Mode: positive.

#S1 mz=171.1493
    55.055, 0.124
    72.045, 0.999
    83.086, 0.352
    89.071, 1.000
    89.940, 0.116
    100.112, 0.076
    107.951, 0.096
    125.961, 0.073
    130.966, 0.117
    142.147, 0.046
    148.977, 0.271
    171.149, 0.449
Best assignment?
Likely formula C9H18N2O ([M+H]+, ion C9H19N2O+). Confidence 0.88. Retention 3.1 min.
Fragment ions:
- m/z 55.055 C4H7+
- m/z 72.045 C3H6NO+ (C6H13N lost)
- m/z 83.086 C6H11+ (C3H8N2O lost)
- m/z 89.071 C3H9N2O+ (C6H10 lost)
- m/z 100.112 C6H14N+ (C3H5NO lost)
- m/z 171.149 precursor
Ranked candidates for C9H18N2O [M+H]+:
- 3-Cyclohexyl-1,1-dimethylurea, CN(C)C(=O)NC1CCCCC1 (49%)
- other (51%)

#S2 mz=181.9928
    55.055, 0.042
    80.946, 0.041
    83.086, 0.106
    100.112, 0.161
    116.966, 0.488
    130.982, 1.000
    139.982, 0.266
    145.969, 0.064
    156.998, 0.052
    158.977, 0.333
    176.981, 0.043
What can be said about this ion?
Reads as inorganic or metal-containing ion. Confidence 0.80. Retention 3.2 min.

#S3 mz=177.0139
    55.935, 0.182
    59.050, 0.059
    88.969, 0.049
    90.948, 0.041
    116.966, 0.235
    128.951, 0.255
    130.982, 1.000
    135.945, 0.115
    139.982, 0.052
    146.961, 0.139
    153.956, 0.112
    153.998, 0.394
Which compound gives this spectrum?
Reads as inorganic or metal-containing ion. Confidence 0.80. Retention 3.2 min.

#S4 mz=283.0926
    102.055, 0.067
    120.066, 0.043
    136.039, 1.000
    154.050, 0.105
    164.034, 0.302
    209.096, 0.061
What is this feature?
[M+H]+ of C12H14N2O6; a weak lead is N-(3-formamido-2-hydroxybenzoyl)-l-threonine, CC(O)C(NC(=O)c1cccc(NC=O)c1O)C(=O)O or something close to it. Confidence 0.51. Retention 3.2 min.
Fragment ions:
- m/z 102.055 C4H8NO2+
- m/z 120.066 C4H10NO3+
- m/z 136.039 C7H6NO2+
- m/z 154.050 C7H8NO3+
- m/z 164.034 C8H6NO3+
Ranked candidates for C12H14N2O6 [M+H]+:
- N-(3-formamido-2-hydroxybenzoyl)-l-threonine, CC(O)C(NC(=O)c1cccc(NC=O)c1O)C(=O)O (37%)
- COC(=O)C(CO)NC(=O)c1cccc(NC=O)c1O (5%)
- CC(OC(=O)c1cccc(NC=O)c1O)C(N)C(=O)O (in silico) (4%)
- other (54%)

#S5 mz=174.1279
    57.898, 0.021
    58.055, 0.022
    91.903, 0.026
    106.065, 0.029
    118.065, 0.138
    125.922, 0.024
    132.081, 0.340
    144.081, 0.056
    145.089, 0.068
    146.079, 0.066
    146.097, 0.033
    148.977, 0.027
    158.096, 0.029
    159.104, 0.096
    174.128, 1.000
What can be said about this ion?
Likely 2,2,4-Trimethyl-1,2-dihydroquinoline, CC1=CC(C)(C)Nc2ccccc21 (C12H15N, [M+H]+). Confidence 0.89. Retention 3.3 min.
Fragment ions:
- m/z 106.065 C7H8N+ (C5H8 lost)
- m/z 118.065 C8H8N+ (C4H8 lost)
- m/z 132.081 C9H10N+ (C3H6 lost)
- m/z 144.081 C10H10N+ (C2H6 lost)
- m/z 145.089 C10H11N+•
- m/z 146.097 C10H12N+ (C2H4 lost)
- m/z 158.096 C11H12N+ (CH4 lost)
- m/z 159.104 C11H13N+•
- m/z 174.128 precursor
Ranked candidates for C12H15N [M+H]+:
- 2,2,4-Trimethyl-1,2-dihydroquinoline, CC1=CC(C)(C)Nc2ccccc21 (89%)
- other (11%)

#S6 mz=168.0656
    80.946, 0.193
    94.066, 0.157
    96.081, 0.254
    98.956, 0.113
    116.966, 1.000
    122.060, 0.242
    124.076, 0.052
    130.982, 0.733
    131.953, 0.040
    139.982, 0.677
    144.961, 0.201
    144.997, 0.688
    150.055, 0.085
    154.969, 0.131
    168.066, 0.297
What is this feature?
Composition C8H10NO3+; not identified further. Another ion of the same compound would help confirm this. Some main peaks are unassigned, so the spectrum may be mixed. Retention 3.3 min.

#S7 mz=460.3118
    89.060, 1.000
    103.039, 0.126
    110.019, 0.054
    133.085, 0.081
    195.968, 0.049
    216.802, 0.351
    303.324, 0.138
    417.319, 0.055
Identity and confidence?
Likely formula C20H42O10 ([M+NH4]+, ion C20H46NO10+). Likely class: Organooxygen compounds. A better scan would help confirm this. Confidence 0.83. Retention 3.3 min.
Fragment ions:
- m/z 89.060 C4H9O2+
- m/z 103.039 C4H7O3+
- m/z 133.085 C6H13O3+
Ranked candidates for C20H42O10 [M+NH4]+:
- PEG-10EO, CCOCCOCCOCCOCCOCCOCCOCCOCCOCCO (44%)
- other (56%)

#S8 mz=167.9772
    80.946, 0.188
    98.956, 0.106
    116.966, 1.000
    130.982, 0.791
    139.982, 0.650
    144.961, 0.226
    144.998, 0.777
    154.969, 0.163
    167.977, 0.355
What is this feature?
Reads as inorganic or metal-containing ion. Confidence 0.80. Retention 3.4 min.

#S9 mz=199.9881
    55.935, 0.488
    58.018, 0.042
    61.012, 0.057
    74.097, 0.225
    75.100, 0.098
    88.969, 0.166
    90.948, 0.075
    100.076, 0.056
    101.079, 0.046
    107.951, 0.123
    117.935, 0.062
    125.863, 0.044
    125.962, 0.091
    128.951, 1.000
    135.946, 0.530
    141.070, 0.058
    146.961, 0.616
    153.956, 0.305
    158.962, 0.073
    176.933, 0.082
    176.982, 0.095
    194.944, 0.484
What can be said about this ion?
Reads as inorganic or metal-containing ion. Confidence 0.80. Retention 3.4 min.

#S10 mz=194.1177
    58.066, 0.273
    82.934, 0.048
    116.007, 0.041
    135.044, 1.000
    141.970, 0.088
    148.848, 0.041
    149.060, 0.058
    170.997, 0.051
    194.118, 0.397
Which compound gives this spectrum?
[M]+ of C11H16NO2; best candidate, uncertain: (4-carboxyphenyl)methyl-trimethylazanium, C[N+](C)(C)Cc1ccc(C(=O)O)cc1. Confidence 0.55. Retention 3.4 min.
Fragment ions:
- m/z 58.066 C3H8N+
- m/z 135.044 C8H7O2+ (C3H9N lost)
- m/z 149.060 C9H9O2+ (C2H7N lost)
- m/z 194.118 precursor
Ranked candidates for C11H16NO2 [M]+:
- (4-carboxyphenyl)methyl-trimethylazanium, C[N+](C)(C)Cc1ccc(C(=O)O)cc1 (55%)
- (3-carboxyphenyl)methyl-trimethylazanium, C[N+](C)(C)Cc1cccc(C(=O)O)c1 (6%)
- other (39%)

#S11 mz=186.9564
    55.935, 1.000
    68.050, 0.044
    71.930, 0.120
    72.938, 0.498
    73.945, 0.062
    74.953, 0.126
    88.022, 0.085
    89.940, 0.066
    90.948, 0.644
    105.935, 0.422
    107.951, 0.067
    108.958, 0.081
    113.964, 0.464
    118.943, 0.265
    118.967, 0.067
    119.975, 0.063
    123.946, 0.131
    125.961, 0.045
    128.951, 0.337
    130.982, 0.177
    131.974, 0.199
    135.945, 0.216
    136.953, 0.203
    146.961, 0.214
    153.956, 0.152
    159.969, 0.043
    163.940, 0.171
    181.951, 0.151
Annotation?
Reads as inorganic or metal-containing ion. Confidence 0.80. Retention 3.4 min.

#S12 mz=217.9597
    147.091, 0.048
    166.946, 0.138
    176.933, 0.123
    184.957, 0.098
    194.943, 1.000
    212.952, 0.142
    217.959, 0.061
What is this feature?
Reads as inorganic or metal-containing ion. Confidence 0.80. Retention 3.5 min.

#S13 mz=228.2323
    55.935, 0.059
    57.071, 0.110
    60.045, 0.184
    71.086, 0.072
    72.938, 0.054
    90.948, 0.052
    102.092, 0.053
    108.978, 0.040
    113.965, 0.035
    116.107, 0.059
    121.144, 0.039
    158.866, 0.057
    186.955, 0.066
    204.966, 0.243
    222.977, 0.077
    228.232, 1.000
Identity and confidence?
Ion formula probably C14H30NO+. Retention 3.5 min.

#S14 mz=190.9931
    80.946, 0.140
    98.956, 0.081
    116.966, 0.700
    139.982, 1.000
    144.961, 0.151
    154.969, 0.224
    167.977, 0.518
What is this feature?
Reads as inorganic or metal-containing ion. Confidence 0.80. Retention 3.5 min.

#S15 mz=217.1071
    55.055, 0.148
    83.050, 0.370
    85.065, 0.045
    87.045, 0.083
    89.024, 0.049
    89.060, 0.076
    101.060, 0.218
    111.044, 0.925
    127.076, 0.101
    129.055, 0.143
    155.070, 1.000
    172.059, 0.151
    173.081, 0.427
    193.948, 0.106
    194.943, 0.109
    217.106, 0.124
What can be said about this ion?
Likely formula C10H16O5 ([M+H]+, ion C10H17O5+). Confidence 0.87. Retention 3.6 min.
Fragment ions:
- m/z 55.055 C4H7+
- m/z 83.050 C5H7O+
- m/z 85.065 C5H9O+
- m/z 87.045 C4H7O2+
- m/z 89.024 C3H5O3+
- m/z 89.060 C4H9O2+
- m/z 101.060 C5H9O2+
- m/z 111.044 C6H7O2+
- m/z 127.076 C7H11O2+ (C3H6O3 lost)
- m/z 129.055 C6H9O3+ (C4H8O2 lost)
- m/z 155.070 C8H11O3+ (C2H6O2 lost)
- m/z 173.081 C8H13O4+ (C2H4O lost)
- m/z 217.106 precursor
Ranked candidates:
- Lactone G (AA-DEG), O=C1CCCCC(=O)OCCOCCO1 as [M+H]+ (30%)
- bis(2-hydroxyethyl) hexanedioate, O=C(CCCCC(=O)OCCO)OCCO as [M+H-H2O]+ (14%)
- other (56%)

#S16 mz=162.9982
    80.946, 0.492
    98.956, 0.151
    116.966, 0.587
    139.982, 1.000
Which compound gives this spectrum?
Reads as inorganic or metal-containing ion. Confidence 0.80. Retention 3.6 min.

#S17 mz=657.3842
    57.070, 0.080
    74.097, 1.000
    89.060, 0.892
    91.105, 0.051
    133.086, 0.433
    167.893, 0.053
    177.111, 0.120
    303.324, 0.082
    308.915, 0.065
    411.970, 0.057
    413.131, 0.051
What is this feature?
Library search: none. No formula scored well. Fragments with one fitting formula: 133.086 C6H13O3+, 89.060 C4H9O2+. Retention 3.6 min.

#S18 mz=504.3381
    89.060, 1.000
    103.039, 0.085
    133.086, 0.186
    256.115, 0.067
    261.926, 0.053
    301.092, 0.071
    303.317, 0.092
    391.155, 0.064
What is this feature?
Likely formula C22H46O11 ([M+NH4]+, ion C22H50NO11+). Confidence 0.81. Retention 3.6 min.
Fragment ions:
- m/z 89.060 C4H9O2+
- m/z 103.039 C4H7O3+
- m/z 133.086 C6H13O3+
Ranked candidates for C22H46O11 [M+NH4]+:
- CCOCCOCCOCCOCCOCCOCCOCCOCCOCCOCCO (10%)
- OCCOCCOCCOCCOCCCCOCCOCCOCCOCCOCCO (7%)
- other (83%)

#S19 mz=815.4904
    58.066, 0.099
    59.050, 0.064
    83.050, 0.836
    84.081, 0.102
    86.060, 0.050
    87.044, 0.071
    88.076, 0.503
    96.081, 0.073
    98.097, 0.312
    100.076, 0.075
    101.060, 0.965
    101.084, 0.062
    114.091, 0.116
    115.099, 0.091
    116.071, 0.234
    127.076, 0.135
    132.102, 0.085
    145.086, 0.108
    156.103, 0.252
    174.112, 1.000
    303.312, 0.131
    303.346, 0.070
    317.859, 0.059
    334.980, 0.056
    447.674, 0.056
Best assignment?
[M+H]+ of C41H70N2O14; best candidate, uncertain: COC1C(O)CC(=O)OC(C)CC=CC=CC(OC2CCC(N)C(C)O2)C(C)CC(CC=O)C1OC1OC(C)C(OC2CC(C)(O)C(O)C(C)O2)C(N(C)C)C1O. Confidence 0.59. Retention 3.8 min.
Fragment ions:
- m/z 58.066 C3H8N+
- m/z 59.050 C3H7O+
- m/z 83.050 C5H7O+
- m/z 84.081 C5H10N+
- m/z 86.060 C4H8NO+
- m/z 87.044 C4H7O2+
- m/z 88.076 C4H10NO+
- m/z 96.081 C6H10N+
- m/z 98.097 C6H12N+
- m/z 100.076 C5H10NO+
- m/z 101.060 C5H9O2+
- m/z 114.091 C6H12NO+
- m/z 116.071 C5H10NO2+
- m/z 127.076 C7H11O2+
- m/z 132.102 C6H14NO2+
- m/z 145.086 C7H13O3+
- m/z 156.103 C8H14NO2+
- m/z 174.112 C8H16NO3+
Ranked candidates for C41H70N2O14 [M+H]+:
- COC1C(O)CC(=O)OC(C)CC=CC=CC(OC2CCC(N)C(C)O2)C(C)CC(CC=O)C1OC1OC(C)C(OC2CC(C)(O)C(O)C(C)O2)C(N(C)C)C1O (59%)
- other (41%)

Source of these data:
Mass spectrometer: Q Exactive HF
Preparation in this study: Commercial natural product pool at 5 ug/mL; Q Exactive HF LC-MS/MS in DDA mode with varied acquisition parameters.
Material: commercial natural products pool
Dose: 5 ug/mL
Method: DDA, NCE 40
Title: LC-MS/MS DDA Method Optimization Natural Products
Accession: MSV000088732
